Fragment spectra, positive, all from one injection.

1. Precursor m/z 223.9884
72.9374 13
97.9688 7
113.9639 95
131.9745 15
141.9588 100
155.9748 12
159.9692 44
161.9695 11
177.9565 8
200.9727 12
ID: Reads as inorganic or metal-containing ion. Estimated probability 0.80. Observed at 5.3 min.

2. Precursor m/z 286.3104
71.0857 6 C5H11+
82.9450 9
91.8899 5
156.0886 6
208.8837 8
251.2001 7
268.3003 42 C18H38N+ (loss of H2O)
269.3029 7
284.0979 6
286.3103 100 precursor
ID: A weak lead: SPB 18:0;O, C18H39NO, [M+H]+. Estimated probability 0.66. Observed at 5.2 min.

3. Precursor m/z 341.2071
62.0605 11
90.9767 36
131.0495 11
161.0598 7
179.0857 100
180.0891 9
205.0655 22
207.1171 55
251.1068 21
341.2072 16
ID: Fragments with one fitting formula: 62.0605 C2H8NO+. Observed at 5.4 min.

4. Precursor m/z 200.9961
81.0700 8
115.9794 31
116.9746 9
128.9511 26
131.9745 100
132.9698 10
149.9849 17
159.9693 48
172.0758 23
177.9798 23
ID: Reads as inorganic or metal-containing ion. Estimated probability 0.80. Observed at 5.3 min.

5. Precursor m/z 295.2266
69.0702 20 C5H9+
71.0859 16 C5H11+
73.0399 18
80.9479 17
81.0700 23 C6H9+
90.9766 100
95.0856 26 C7H11+
158.9641 31
277.2162 36 C18H29O2+ (loss of H2O)
295.2256 57 precursor
ID: C18H31O3+; most likely C18H30O3 as [M+H]+. No structure assigned. Estimated probability 0.80. Observed at 5.1 min.

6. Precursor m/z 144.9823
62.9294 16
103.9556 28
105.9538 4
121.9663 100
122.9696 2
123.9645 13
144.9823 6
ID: Reads as inorganic or metal-containing ion. Estimated probability 0.80. Observed at 5.2 min.

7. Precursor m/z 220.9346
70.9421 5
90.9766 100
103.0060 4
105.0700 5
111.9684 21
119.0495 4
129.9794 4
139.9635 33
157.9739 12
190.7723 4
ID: Reads as inorganic or metal-containing ion. Estimated probability 0.80. Observed at 5.1 min.

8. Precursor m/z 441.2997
69.0702 46 C5H9+
81.0700 100 C6H9+
90.9767 30
95.0856 47 C7H11+
109.1014 29 C8H13+
165.0912 77 C10H13O2+
199.0604 21
237.1122 41 C13H17O4+
249.1122 48 C14H17O4+ (loss of C14H24)
441.2997 42 precursor
ID: C28H41O4+; most likely C28H40O4 as [M+H]+. No structure assigned. Estimated probability 0.87. Observed at 5.5 min.
Ranked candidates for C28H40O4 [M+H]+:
  CC(C)=CCCC(C)=CCC1(CC=C(C)C)C(=O)C(CC=C(C)C)=C(O)C(C(=O)O)=C1C: 0.05
  CC(=O)C1=C(O)C2(CC=C(C)C)CC(CC=C(C)C)C(C)(C)C(CC=C(C)C)(C1=O)C2=O: 0.04
  CC(C)=CCC(=O)C1=C(O)C2(C)CC(CC=C(C)C)C(C)(C)C(CC=C(C)C)(C1=O)C2=O: 0.04
  CC(=O)c1c(O)cc(OCC=C(C)CCC=C(C)C)c(CC=C(C)CCC=C(C)C)c1O: 0.03
  something else: 0.84

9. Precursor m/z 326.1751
72.0810 6 C4H10N+
86.0965 39 C5H12N+
98.0600 68 C5H8NO+
128.1071 44 C7H14NO+ (loss of C13H10O2)
131.0493 30 C9H7O+ (loss of C11H17NO2)
145.1337 100
150.0914 6 C9H12NO+ (loss of C11H12O2)
161.0596 21 C10H9O2+ (loss of C10H15NO)
165.1149 51 C10H15NO+•
326.1748 47 precursor
ID: The ion is C20H24NO3+. Estimated probability 0.97. Observed at 5.1 min.

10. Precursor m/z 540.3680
81.0700 13 C6H9+
95.0855 13 C7H11+
120.0809 15 C8H10N+
136.0759 59 C8H10NO+
165.0547 65 C9H9O3+
166.0864 21 C9H12NO2+
182.0815 100 C9H12NO3+
183.0851 10
323.2736 11 C24H35+
522.3589 9 C33H48NO4+ (loss of H2O)
ID: [M+H]+ of C33H49NO5; a weak lead is tyrosinolithocholic acid, CC(CCC(=O)NC(Cc1ccc(O)cc1)C(=O)O)C1CCC2C3CCC4CC(O)CCC4(C)C3CCC12C or something close to it. Estimated probability 0.52. Observed at 5.2 min.
Ranked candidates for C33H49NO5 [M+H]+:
  tyrosinolithocholic acid, CC(CCC(=O)NC(Cc1ccc(O)cc1)C(=O)O)C1CCC2C3CCC4CC(O)CCC4(C)C3CCC12C: 0.32
  CC(CCC(=O)NC(Cc1ccc(O)cc1)C(=O)O)C1CCC2C3C(O)CC4CCCCC4(C)C3CCC12C (in silico): 0.04
  something else: 0.64

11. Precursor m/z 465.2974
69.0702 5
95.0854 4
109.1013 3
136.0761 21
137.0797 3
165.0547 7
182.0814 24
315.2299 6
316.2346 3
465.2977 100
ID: Best ion formula, uncertain: C28H42NaO4+. This ion alone may not settle the call. Observed at 5.5 min.

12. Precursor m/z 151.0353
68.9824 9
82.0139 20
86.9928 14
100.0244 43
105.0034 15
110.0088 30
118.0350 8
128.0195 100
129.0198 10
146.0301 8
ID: Likely magnesium adduct ion: MgC5H7N2O2+. Estimated probability 0.79. Observed at 5.1 min.

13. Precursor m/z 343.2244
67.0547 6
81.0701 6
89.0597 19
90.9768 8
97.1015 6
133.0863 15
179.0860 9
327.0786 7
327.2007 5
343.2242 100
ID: Best ion formula, uncertain: C20H32NaO3+. Observed at 5.4 min.

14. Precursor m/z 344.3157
70.0653 13 C4H8N+
81.0700 17 C6H9+
88.0757 100 C4H10NO+
89.0598 23
90.9766 58
95.0855 14 C7H11+
106.0863 27 C4H12NO2+
279.2318 15
283.2630 31 C18H35O2+ (loss of C2H7NO)
344.3157 32 precursor
ID: [M+H]+ of C20H41NO3; a weak lead is N,N-bis(2-hydroxyethyl)hexadecanamide, CCCCCCCCCCCCCCCC(=O)N(CCO)CCO or something close to it. This scan alone may not settle the call. Estimated probability 0.52. Observed at 5.3 min.
Ranked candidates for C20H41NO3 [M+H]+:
  N,N-bis(2-hydroxyethyl)hexadecanamide, CCCCCCCCCCCCCCCC(=O)N(CCO)CCO: 0.52
  2-(2-hydroxyethylamino)ethyl hexadecanoate, CCCCCCCCCCCCCCCC(=O)OCCNCCO (in silico): 0.04
  something else: 0.44

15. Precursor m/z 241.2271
61.0401 21
69.0701 22 C5H9+ (loss of C9H20N2O)
73.0399 65 C2H5N2O+ (loss of C12H24)
83.0857 18 C6H11+ (loss of C8H18N2O)
90.9766 16
131.9746 16
159.9692 66
177.9798 21
198.2222 12 C13H28N+ (loss of HNCO)
241.2272 100 precursor
ID: C14H29N2O+; most likely C14H28N2O as [M+H]+. No structure assigned. Estimated probability 0.84. Observed at 5.2 min.
Ranked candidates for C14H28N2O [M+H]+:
  5,5-dipentyl-1,3-diazinan-2-one, CCCCCC1(CCCCC)CNC(=O)NC1: 0.08
  4-undecylimidazolidin-2-one, CCCCCCCCCCCC1CNC(=O)N1: 0.08
  something else: 0.84

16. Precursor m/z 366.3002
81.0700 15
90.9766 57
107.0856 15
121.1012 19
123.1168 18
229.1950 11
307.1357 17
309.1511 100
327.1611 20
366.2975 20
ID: Best ion formula, uncertain: C22H40NO3+. Much of the strong signal is not assigned to this ion. Observed at 5.3 min.

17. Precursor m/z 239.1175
57.0703 50 C4H9+ (loss of C11H6N2O)
73.0286 10
89.0597 33
90.9766 26
118.0653 10 C8H8N+ (loss of C7H7NO)
146.0602 26 C9H8NO+ (loss of C6H7N)
147.0681 18 C9H9NO+•
165.0912 19
198.0921 12 C13H12NO+ (loss of C2H3N)
239.1176 100 precursor
ID: Best ion formula, uncertain: C15H15N2O+. The call may need more than this one scan. Estimated probability 0.84. Observed at 5.3 min.

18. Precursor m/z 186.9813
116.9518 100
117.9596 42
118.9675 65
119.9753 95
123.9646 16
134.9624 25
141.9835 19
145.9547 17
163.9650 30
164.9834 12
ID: Reads as inorganic or metal-containing ion. Estimated probability 0.80. Observed at 5.1 min.

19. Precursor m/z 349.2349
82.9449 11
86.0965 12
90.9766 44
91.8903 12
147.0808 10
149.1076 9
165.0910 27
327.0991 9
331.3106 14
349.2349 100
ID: Fragments with one fitting formula: 149.1076 C9H13N2+, 86.0965 C5H12N+. Commonly read as 86.0965 (leucine or isoleucine immonium), though other structures fit. Observed at 5.3 min.

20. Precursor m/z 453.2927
89.0598 12
90.9767 12
91.8910 10
95.0855 9 C7H11+
107.0856 8 C8H11+
128.0320 33 C3H7NNaO3+
165.0915 16 C10H13O2+
366.2615 22 C19H37NNaO4+ (loss of C3H5NO2)
435.2846 9 C22H40N2NaO5+ (loss of H2O)
453.2935 100 precursor
ID: Best ion formula, uncertain: C22H42N2NaO6+. This scan alone may not settle the call. Estimated probability 0.77. Observed at 5.4 min.

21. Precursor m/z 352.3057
57.0703 13 C4H9+
71.0857 27 C5H11+
80.9480 20
85.1013 26 C6H13+
89.0597 100
90.9767 19
133.0861 38
177.1123 13
195.1230 26 C8H19O5+ (loss of C10H23N)
335.2787 32 C18H39O5+ (loss of NH3)
ID: [M+NH4]+ of C18H38O5; a weak lead is 2-[2-[2-(2-decoxyethoxy)ethoxy]ethoxy]ethanol, CCCCCCCCCCOCCOCCOCCOCCO or something close to it. Likely class: Organooxygen compounds. Estimated probability 0.60. Observed at 5.4 min.
Ranked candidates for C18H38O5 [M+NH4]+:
  2-[2-[2-(2-decoxyethoxy)ethoxy]ethoxy]ethanol, CCCCCCCCCCOCCOCCOCCOCCO: 0.60
  2-[2-[2-[2-(8-methylnonoxy)ethoxy]ethoxy]ethoxy]ethanol, CC(C)CCCCCCCOCCOCCOCCOCCO: 0.07
  something else: 0.33

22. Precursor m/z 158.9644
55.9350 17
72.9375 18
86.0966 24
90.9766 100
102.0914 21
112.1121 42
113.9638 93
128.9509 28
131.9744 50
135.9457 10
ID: Reads as inorganic or metal-containing ion. Estimated probability 0.80. Observed at 5.2 min.

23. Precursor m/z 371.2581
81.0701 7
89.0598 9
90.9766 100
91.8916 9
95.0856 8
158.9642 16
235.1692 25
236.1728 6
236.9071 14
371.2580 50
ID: Best ion formula, uncertain: C24H35O3+. This scan alone may not settle the call. Much of the strong signal is not assigned to this ion. Observed at 5.4 min.

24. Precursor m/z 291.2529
57.0704 33 C4H9+
71.0858 35 C5H11+
85.1012 25 C6H13+
89.0597 100
90.9767 15
95.0855 7 C7H11+ (loss of C9H24O4)
105.0697 6 C8H9+ (loss of C8H26O4)
119.0857 7 C9H11+ (loss of C7H24O4)
133.0863 10
151.0968 27 C6H15O4+ (loss of C10H20)
ID: [M+H]+ of C16H34O4; probably 2-[2-(2-decoxyethoxy)ethoxy]ethanol, CCCCCCCCCCOCCOCCOCCO or a near isomer. Estimated probability 0.73. Observed at 5.4 min.
Ranked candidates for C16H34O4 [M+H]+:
  2-[2-(2-decoxyethoxy)ethoxy]ethanol, CCCCCCCCCCOCCOCCOCCO: 0.73
  something else: 0.27

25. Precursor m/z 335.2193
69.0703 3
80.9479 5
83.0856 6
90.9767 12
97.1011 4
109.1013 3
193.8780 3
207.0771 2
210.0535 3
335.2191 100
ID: The ion is C18H32NaO4+. This ion alone may not settle the call. Observed at 5.1 min.

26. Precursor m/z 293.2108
67.0546 16 C5H7+
80.9480 16
81.0700 20 C6H9+
90.9766 100
93.0699 15 C7H9+
95.0855 30 C7H11+ (loss of C11H18O3)
109.1013 14 C8H13+ (loss of C10H16O3)
151.1118 20 C10H15O+ (loss of C8H14O2)
158.9643 39
275.2005 13 C18H27O2+ (loss of H2O)
ID: The ion is C18H29O3+. Estimated probability 1.00. Observed at 5.3 min.

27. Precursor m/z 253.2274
73.0398 10 C2H5N2O+ (loss of C13H24)
81.0700 10 C6H9+ (loss of C9H20N2O)
95.0854 8 C7H11+ (loss of C8H18N2O)
109.1012 15 C8H13+ (loss of C7H16N2O)
123.1167 12 C9H15+ (loss of C6H14N2O)
137.1325 8 C10H17+ (loss of C5H12N2O)
140.1435 8 C9H18N+ (loss of C6H11NO)
193.1951 9 C14H25+ (loss of CH4N2O)
210.2217 26 C14H28N+ (loss of HNCO)
253.2272 100 precursor
ID: Best ion formula, uncertain: C15H29N2O+. Estimated probability 0.88. Observed at 5.1 min.

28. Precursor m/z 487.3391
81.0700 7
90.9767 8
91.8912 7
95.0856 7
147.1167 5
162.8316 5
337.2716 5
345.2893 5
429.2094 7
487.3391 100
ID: The ion is C28H48NaO5+. This ion alone may not settle the call. Observed at 5.1 min.

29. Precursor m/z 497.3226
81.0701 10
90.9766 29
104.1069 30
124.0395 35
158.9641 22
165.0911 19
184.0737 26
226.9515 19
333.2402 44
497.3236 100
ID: Fragments with one fitting formula: 124.0395 C6H6NO2+, 104.1069 C5H14NO+, 81.0701 C6H9+. Commonly read as 104.1069 (choline), though other structures fit. Observed at 5.3 min.

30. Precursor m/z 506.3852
81.0700 17 C6H9+
86.0965 72 C5H12N+
95.0856 14 C7H11+
121.1013 16 C9H13+
132.1021 100 C6H14NO2+
149.1326 13 C11H17+
161.1327 13 C12H17+
321.2580 22
339.2683 16
470.3632 57 C30H48NO3+ (loss of 2 H2O)
ID: [M+H]+ of C30H51NO5; probably leucinodeoxycholic acid, CC(C)CC(NC(=O)CCC(C)C1CCC2C3CCC4CC(O)CCC4(C)C3CC(O)C12C)C(=O)O or a near isomer. Estimated probability 0.71. Observed at 5.1 min.
Ranked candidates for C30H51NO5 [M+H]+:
  leucinodeoxycholic acid, CC(C)CC(NC(=O)CCC(C)C1CCC2C3CCC4CC(O)CCC4(C)C3CC(O)C12C)C(=O)O: 0.71
  Ile-DCA, CCC(C)C(NC(=O)CCC(C)C1CCC2C3CCC4CC(O)CCC4(C)C3CC(O)C12C)C(=O)O: 0.03
  something else: 0.26

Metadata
Sample origin: Homo sapiens
Acquired on: Q Exactive
Preparation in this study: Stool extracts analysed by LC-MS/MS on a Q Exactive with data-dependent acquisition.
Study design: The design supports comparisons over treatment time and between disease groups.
Sample: clinical group: Crohn's disease; time: week 2; material: feces
Project: Untargeted Metabolomics Samples UCSD
